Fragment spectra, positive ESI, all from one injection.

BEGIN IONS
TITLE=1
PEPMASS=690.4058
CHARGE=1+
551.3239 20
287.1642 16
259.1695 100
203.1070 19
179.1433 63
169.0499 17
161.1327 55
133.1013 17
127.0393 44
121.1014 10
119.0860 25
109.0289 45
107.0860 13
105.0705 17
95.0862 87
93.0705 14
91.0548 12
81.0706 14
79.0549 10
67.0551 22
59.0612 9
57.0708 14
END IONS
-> Ranked ion formulas (unconfirmed): C34H60NO13+, score 0.20. By mass alone: 121.1014 C9H13+, 119.0860 C9H11+, 107.0860 C8H11+, 105.0705 C8H9+, 95.0862 C7H11+, 93.0705 C7H9+, 91.0548 C7H7+, 81.0706 C6H9+, 79.0549 C6H7+, 67.0551 C5H7+, 59.0612 C2H7N2+, 57.0708 C4H9+. tR 3.6 min.

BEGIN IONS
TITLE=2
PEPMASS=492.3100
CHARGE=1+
476.2870 19
475.2832 93 C25H44ClO6+ (NH3 lost)
369.2205 8
349.1419 7 C16H26ClO6+ (C9H21N lost)
325.1923 17
282.1711 10
281.1671 75
251.0472 5 C13H12ClO3+
183.0575 7 C10H12ClO+
177.1129 10
169.0420 7 C9H10ClO+
155.0259 20 C8H8ClO+
133.0862 39
102.1282 12
91.9291 5
89.0604 71
88.1127 20
85.1018 14 C6H13+
71.0864 22 C5H11+
60.0645 6
59.0613 100
57.0708 10 C4H9+
END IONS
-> Ion formula probably C25H47ClNO6+. (p = 0.69). tR 3.7 min.

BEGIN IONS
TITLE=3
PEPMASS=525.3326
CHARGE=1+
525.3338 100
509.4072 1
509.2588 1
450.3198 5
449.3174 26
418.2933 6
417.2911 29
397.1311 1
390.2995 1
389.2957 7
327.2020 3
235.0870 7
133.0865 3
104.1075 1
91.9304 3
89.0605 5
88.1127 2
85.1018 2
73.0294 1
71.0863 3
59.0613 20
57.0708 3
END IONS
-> By mass alone: 89.0605 C4H9O2+, 88.1127 C5H14N+, 85.1018 C6H13+, 71.0863 C5H11+, 59.0613 C2H7N2+, 57.0708 C4H9+. Possible markers: 89.0605 (polyethylene glycol unit). tR 3.7 min.

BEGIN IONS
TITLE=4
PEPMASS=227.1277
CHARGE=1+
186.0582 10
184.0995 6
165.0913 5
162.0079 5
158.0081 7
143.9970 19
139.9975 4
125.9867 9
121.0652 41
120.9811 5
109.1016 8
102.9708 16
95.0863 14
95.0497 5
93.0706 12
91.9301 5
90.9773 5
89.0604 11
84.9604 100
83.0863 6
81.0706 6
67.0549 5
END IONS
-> Ion formula probably C12H19O4+. Some main peaks are unassigned, so the spectrum may be mixed. tR 3.7 min.

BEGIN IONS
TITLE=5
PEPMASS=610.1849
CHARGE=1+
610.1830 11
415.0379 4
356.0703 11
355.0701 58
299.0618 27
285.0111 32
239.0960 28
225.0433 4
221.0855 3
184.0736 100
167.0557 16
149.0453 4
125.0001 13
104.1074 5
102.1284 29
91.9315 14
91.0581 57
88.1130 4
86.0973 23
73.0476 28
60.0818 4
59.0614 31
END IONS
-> Reads as siloxane background ion. This scan alone may not settle the call. (p = 0.93). tR 3.7 min.

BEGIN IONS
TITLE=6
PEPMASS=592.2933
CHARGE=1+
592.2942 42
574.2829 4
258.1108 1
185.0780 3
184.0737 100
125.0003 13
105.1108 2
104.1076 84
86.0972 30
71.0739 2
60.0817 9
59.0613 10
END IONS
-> By mass alone: 104.1076 C5H14NO+, 86.0972 C5H12N+, 60.0817 C3H10N+, 59.0613 C2H7N2+. Possible markers: 104.1076 (choline). tR 3.7 min.

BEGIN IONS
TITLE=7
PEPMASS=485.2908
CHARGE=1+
189.1123 2
171.1017 3
153.0918 1
149.0962 6 C10H13O+
147.0807 3
134.1049 7
133.1016 100 C10H13+
127.0757 1
111.0810 2
105.0707 5 C8H9+
91.9317 1
91.0549 21 C7H7+ benzyl/tropylium
88.1129 13
85.0657 2
81.0706 2
69.0705 1
67.0549 1
59.0613 5
57.0707 2
END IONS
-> [M+H]+ of C29H40O6, probably CCCc1ccc(C2OC(C(O)CO)C3OC(c4ccc(CCC)cc4)OC(CCC)C3O2)cc1. Class: Benzene and substituted derivatives. (p = 0.74). tR 3.7 min.
Chance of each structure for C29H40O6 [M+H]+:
  CCCc1ccc(C2OC(C(O)CO)C3OC(c4ccc(CCC)cc4)OC(CCC)C3O2)cc1 74%
  something else 26%

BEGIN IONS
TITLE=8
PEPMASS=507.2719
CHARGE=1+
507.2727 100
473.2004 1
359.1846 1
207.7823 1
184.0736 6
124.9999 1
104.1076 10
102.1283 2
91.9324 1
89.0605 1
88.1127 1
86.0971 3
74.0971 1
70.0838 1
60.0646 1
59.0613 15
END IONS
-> By mass alone: 104.1076 C5H14NO+, 102.1283 C6H16N+, 88.1127 C5H14N+, 86.0971 C5H12N+, 59.0613 C2H7N2+. Possible markers: 104.1076 (choline). tR 3.7 min.

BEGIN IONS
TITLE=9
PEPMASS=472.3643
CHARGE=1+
456.3416 21
455.3377 86 C26H47O6+ (NH3 lost)
316.1846 7
315.1810 100 C16H27O6+ (C10H23N lost)
305.2491 12
261.2217 14
209.1184 11 C12H17O3+
177.1133 6
165.0913 39 C10H13O2+
147.0801 5 C10H11O+
133.0864 37
121.0653 77 C8H9O+
102.1281 5
93.0704 5 C7H9+
91.9349 6
91.9294 7
89.0604 72
88.1128 40
85.1018 35 C6H13+
71.0864 35 C5H11+
59.0613 100
57.0708 22 C4H9+
END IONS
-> Ion formula probably C26H50NO6+. (p = 0.74). tR 3.7 min.

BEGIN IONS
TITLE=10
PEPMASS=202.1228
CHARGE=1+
202.1229 100 C13H16NO+ (precursor)
175.0951 4
174.0916 40 C11H12NO+ (C2H4 lost)
173.0838 1
145.0888 1
102.0919 1
END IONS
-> [M+H]+ of C13H15NO; best candidate, uncertain: 6-ethoxy-2,4-dimethylquinoline, CCOc1ccc2nc(C)cc(C)c2c1. Class: Quinolines and derivatives. (p = 0.67). tR 3.7 min.
Chance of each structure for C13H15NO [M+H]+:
  6-ethoxy-2,4-dimethylquinoline, CCOc1ccc2nc(C)cc(C)c2c1 67%
  something else 33%

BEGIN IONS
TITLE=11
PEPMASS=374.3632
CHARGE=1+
374.3636 100 C22H48NO3+ (precursor)
356.3529 3 C22H46NO2+ (H2O lost)
313.3297 5
312.3266 40 C20H42NO+ (C2H6O2 lost)
249.1102 1
227.0789 1
224.9799 1
123.0313 1
102.1278 1
102.0920 9 C5H12NO+
95.0861 1
91.9329 3
88.1128 1
88.0764 16 C4H10NO+
85.1018 1
78.0255 1
71.0862 1
70.0661 7 C4H8N+
59.0611 3
57.0707 2 C4H9+
END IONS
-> Tentatively 2-[hexadecyl-[2-(2-hydroxyethoxy)ethyl]amino]ethanol, CCCCCCCCCCCCCCCCN(CCO)CCOCCO or a related isomer (C22H47NO3, [M+H]+). (p = 0.61). tR 3.7 min.
Chance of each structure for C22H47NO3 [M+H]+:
  2-[hexadecyl-[2-(2-hydroxyethoxy)ethyl]amino]ethanol, CCCCCCCCCCCCCCCCN(CCO)CCOCCO 61%
  something else 39%

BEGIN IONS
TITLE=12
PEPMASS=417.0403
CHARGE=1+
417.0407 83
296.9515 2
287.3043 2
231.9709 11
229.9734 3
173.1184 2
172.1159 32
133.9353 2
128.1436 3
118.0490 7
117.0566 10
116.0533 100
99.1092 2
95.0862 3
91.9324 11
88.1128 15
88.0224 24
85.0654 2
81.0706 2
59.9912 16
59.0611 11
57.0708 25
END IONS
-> Ranked ion formulas (unconfirmed): C13H18N2NaO8S2+, score 0.18. By mass alone: 88.1128 C5H14N+, 59.0611 C2H7N2+, 57.0708 C4H9+. tR 3.8 min.

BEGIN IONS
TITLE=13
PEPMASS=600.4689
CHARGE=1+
600.4678 12 C30H66NO10+ (precursor)
583.4396 27
491.2769 6
441.0437 6
415.2547 12 C18H39O10+ (C12H27N lost)
401.9209 6
345.9904 6
252.9279 6
221.1388 8 C10H21O5+
177.1122 10 C8H17O4+
133.0863 53 C6H13O3+
117.0915 6 C6H13O2+
116.1438 9
116.0823 28
104.1075 26
102.1284 34
89.0603 100 C4H9O2+
88.1125 26
73.0293 7 C3H5O2+
71.0863 8 C5H11+
59.0613 87
57.0707 24 C4H9+
END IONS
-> Ion formula probably C30H66NO10+. Class: Organooxygen compounds. (p = 0.84). tR 3.8 min.

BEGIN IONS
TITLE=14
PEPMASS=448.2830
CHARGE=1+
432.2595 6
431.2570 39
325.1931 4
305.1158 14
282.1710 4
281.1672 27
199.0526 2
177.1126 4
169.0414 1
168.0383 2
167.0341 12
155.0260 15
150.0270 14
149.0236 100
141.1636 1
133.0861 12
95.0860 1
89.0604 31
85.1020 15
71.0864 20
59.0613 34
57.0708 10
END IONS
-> Ranked ion formulas (unconfirmed): C21H42N3O5S+, score 0.43. Mass differences fit NH3 to 431.2570. By mass alone: 89.0604 C4H9O2+, 85.1020 C6H13+, 71.0864 C5H11+, 59.0613 C2H7N2+, 57.0708 C4H9+. Possible markers: 89.0604 (polyethylene glycol unit). tR 3.8 min.

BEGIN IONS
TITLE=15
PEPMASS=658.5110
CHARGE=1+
658.5128 18 C33H72NO11+ (precursor)
587.8813 5
529.7399 4
523.8688 5
459.2817 29 C20H43O11+ (C13H29N lost)
315.1271 30
291.0972 5
195.2457 4
177.1120 8 C8H17O4+
133.0863 50 C6H13O3+
104.1075 9
91.9322 6
89.0605 100 C4H9O2+
88.1121 4
87.0446 7 C4H7O2+
85.1018 9 C6H13+
73.0291 4
71.0864 8 C5H11+
59.0612 41
57.0706 8 C4H9+
END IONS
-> C33H72NO11+; most likely C33H68O11 as [M+NH4]+. No structure assigned. (p = 0.71). tR 3.8 min.
Chance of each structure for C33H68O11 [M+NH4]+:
  C13-Alcohol-10-ethoxylate, CCCCCCCCCCCCCOCCOCCOCCOCCOCCOCCOCCOCCOCCOCCO 23%
  CCCCCCCCCCCC(C)OCCOCCOCCOCCOCCOCCOCCOCCOCCOCCO 16%
  something else 61%

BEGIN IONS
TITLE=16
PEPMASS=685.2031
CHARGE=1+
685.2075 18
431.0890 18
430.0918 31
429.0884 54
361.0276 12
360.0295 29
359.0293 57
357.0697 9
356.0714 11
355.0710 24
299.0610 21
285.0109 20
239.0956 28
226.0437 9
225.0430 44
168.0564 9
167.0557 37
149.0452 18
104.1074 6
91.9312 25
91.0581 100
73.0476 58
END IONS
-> Reads as siloxane background ion. (p = 0.95). tR 3.8 min.

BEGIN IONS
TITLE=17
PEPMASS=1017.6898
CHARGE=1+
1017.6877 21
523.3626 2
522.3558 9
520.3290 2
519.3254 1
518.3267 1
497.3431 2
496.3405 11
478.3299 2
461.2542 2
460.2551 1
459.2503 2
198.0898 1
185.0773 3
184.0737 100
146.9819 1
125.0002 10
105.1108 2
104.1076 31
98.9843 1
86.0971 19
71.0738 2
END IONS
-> By mass alone: 104.1076 C5H14NO+, 86.0971 C5H12N+. Possible markers: 104.1076 (choline). tR 3.8 min.

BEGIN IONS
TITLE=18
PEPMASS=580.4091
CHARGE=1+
523.3585 3
522.3566 18 C26H53NO7P+ (C2H6N2 lost)
478.2595 1
198.9685 3
185.0772 3
184.0737 100
180.9582 2
125.0001 9 C2H6O4P+
104.1076 25 C5H14NO+
91.9340 1
91.9275 1
89.0603 2
86.0972 19 C5H12N+
84.9120 9
71.0735 1
60.0816 4
END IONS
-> Ion formula probably C28H59N3O7P+. (p = 0.74). tR 3.8 min.

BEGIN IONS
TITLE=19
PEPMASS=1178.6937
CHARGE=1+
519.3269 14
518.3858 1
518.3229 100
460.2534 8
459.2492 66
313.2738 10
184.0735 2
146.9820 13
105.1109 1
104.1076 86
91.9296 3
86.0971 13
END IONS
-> By mass alone: 104.1076 C5H14NO+, 86.0971 C5H12N+. Possible markers: 104.1076 (choline). tR 3.8 min.

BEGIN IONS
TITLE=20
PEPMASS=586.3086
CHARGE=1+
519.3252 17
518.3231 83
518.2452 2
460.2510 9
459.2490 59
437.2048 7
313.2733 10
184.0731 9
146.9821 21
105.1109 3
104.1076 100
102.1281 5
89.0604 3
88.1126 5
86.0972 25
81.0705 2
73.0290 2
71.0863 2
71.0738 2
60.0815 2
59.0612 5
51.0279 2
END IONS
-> By mass alone: 104.1076 C5H14NO+, 102.1281 C6H16N+, 88.1126 C5H14N+, 86.0972 C5H12N+. Possible markers: 104.1076 (choline). tR 3.8 min.

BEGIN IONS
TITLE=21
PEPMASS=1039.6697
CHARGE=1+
1039.6705 52 C52H101N2O14P2+ (precursor)
545.3391 5
544.3383 35
519.3244 8
518.3224 41
486.2675 2
485.2656 26
460.2507 7
459.2495 52
459.1886 2
340.2920 2
339.2893 17 C21H39O3+
313.2744 7 C19H37O3+
184.0740 12
146.9820 58
109.1016 2
105.1109 3
104.1076 100 C5H14NO+
95.0860 3
91.9302 13
86.0972 35 C5H12N+
81.0706 2
END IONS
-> Probably LPC 18:2, C26H50NO7P, as [2M+H]+. Another ion of the same compound would help confirm this. (p = 0.79). tR 3.8 min.

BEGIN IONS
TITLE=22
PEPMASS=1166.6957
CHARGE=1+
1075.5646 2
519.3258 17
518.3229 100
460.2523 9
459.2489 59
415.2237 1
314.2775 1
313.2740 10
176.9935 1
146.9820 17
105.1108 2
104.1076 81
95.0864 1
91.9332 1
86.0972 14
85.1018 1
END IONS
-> By mass alone: 104.1076 C5H14NO+, 86.0972 C5H12N+. Possible markers: 104.1076 (choline). tR 3.8 min.

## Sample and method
MS platform: Q-Exactive
Preparation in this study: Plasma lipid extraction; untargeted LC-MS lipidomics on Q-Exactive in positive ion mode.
Run type: pooled QC
Study: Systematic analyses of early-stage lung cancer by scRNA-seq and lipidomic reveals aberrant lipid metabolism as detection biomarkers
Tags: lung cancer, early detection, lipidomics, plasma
